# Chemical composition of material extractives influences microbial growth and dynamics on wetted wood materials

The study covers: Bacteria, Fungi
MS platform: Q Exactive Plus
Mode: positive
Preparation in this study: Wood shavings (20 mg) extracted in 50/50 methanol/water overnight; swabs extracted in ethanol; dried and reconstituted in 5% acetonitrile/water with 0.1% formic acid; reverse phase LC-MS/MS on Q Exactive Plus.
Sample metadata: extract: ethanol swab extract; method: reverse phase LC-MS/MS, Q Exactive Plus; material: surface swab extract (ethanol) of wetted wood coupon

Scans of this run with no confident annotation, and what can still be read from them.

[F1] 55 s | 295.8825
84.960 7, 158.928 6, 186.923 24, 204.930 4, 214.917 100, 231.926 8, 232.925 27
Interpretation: Likely inorganic or metal-containing ion. Estimated probability 0.80.

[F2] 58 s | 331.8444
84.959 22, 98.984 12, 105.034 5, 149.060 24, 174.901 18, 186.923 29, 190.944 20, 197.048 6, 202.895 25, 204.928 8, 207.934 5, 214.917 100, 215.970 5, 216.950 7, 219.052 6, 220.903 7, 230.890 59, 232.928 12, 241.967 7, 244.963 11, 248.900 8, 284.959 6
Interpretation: Likely inorganic or metal-containing ion. Estimated probability 0.80.

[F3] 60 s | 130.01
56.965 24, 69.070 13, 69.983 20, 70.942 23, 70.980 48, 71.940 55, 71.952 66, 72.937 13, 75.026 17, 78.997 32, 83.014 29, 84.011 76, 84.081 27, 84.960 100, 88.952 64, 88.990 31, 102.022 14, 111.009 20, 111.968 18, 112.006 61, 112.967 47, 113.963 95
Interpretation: Likely calcium adduct ion: CaC7H6+. Estimated probability 0.67.

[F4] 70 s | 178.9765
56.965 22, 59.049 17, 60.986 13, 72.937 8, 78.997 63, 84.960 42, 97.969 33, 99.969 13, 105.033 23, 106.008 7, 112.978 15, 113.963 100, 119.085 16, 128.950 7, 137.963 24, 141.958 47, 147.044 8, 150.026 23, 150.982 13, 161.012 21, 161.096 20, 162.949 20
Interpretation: No confident formula. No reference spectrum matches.

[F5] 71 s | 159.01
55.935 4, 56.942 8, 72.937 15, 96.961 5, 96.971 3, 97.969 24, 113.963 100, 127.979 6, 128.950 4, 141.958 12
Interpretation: Likely inorganic or metal-containing ion. Estimated probability 0.80.

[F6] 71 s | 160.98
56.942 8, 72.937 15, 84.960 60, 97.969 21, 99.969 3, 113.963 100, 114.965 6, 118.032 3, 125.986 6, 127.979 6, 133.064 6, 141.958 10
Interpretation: Likely inorganic or metal-containing ion. Estimated probability 0.80.

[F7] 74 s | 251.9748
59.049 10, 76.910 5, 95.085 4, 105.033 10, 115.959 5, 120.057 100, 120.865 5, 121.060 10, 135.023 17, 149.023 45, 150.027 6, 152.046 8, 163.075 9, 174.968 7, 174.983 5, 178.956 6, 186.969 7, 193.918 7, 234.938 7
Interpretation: No confident formula. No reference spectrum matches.

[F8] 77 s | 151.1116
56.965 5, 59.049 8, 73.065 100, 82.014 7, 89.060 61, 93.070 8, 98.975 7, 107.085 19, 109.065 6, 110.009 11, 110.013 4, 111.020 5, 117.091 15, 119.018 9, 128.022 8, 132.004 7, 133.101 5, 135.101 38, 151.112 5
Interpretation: Low-mass fragments fit 59.049 C3H7O+. No confident formula. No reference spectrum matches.

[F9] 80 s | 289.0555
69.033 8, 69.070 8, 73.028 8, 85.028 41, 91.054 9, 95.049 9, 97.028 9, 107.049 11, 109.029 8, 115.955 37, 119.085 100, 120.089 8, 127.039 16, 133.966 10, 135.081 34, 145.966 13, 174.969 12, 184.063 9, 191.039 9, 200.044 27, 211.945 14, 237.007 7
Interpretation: Low-mass fragments fit 73.028 C3H5O2+, 69.070 C5H9+. No confident formula. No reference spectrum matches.

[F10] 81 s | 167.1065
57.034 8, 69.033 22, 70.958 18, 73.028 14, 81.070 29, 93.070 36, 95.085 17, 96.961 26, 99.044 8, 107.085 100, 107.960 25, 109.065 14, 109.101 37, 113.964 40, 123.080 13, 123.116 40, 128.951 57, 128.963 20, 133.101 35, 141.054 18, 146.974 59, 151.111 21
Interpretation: Low-mass fragments fit 73.028 C3H5O2+, 57.034 C3H5O+. No confident formula. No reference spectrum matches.

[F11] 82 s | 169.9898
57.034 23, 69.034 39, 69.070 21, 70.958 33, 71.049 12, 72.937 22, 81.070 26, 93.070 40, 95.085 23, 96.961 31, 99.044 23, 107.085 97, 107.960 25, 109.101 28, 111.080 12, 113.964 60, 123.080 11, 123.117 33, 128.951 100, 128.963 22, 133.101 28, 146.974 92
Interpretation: No confident formula. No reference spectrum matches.

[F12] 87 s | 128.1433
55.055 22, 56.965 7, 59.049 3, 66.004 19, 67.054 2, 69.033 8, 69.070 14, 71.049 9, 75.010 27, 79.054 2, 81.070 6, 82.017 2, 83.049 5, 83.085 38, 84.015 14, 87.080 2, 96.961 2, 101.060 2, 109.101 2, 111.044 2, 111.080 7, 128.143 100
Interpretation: Low-mass fragments fit 83.085 C6H11+, 69.070 C5H9+, 55.055 C4H7+. No confident formula. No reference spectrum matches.

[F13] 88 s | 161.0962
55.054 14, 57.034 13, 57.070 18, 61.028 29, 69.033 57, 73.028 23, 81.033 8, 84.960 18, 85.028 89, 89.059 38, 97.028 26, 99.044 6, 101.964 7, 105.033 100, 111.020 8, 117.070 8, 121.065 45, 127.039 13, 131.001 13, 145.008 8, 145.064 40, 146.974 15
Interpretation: Low-mass fragments fit 57.034 C3H5O+, 55.054 C4H7+. No confident formula. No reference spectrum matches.

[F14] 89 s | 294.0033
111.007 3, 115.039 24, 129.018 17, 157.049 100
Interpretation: No confident formula. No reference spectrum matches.

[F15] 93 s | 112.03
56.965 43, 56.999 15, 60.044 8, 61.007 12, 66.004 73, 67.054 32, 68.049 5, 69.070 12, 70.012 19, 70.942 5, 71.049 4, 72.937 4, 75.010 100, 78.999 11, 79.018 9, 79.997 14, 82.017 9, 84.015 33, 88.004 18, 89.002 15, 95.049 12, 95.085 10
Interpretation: No confident formula. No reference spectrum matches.

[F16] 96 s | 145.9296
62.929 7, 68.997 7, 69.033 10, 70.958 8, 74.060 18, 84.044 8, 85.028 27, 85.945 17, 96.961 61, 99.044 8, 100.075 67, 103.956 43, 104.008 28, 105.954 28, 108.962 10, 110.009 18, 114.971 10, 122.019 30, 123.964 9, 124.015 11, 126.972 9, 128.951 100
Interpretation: Likely iron adduct ion: FeC2H2O4+. Estimated probability 0.97.

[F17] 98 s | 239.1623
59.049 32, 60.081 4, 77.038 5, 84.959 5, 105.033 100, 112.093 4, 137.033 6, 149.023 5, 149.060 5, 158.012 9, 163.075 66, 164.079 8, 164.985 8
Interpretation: Low-mass fragments fit 59.049 C3H7O+. No confident formula. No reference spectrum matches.

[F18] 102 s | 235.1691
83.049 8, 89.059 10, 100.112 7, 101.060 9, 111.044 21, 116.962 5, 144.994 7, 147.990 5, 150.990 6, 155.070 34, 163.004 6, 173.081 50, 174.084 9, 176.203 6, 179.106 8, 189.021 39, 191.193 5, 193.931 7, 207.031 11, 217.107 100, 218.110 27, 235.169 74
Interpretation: Low-mass fragments fit 100.112 C6H14N+, 89.059 C4H9O2+. No confident formula. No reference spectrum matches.

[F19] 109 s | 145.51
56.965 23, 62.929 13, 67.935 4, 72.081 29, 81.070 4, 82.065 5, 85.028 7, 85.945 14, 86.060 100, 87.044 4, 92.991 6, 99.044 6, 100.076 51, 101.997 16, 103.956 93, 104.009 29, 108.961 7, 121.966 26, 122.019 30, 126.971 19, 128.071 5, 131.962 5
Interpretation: No confident formula. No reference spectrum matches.

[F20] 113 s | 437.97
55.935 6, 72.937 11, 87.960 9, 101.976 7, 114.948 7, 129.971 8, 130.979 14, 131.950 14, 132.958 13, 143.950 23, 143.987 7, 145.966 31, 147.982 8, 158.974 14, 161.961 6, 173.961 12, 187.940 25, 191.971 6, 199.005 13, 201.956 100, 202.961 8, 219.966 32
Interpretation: Likely inorganic or metal-containing ion. Estimated probability 0.80.

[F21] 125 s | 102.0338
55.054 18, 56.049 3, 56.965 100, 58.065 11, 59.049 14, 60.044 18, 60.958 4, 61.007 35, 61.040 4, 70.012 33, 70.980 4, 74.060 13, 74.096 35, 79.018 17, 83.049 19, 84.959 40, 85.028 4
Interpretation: No confident formula. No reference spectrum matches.

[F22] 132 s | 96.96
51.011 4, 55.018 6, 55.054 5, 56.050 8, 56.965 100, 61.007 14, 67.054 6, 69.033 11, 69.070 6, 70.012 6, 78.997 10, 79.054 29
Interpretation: No confident formula. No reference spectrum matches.
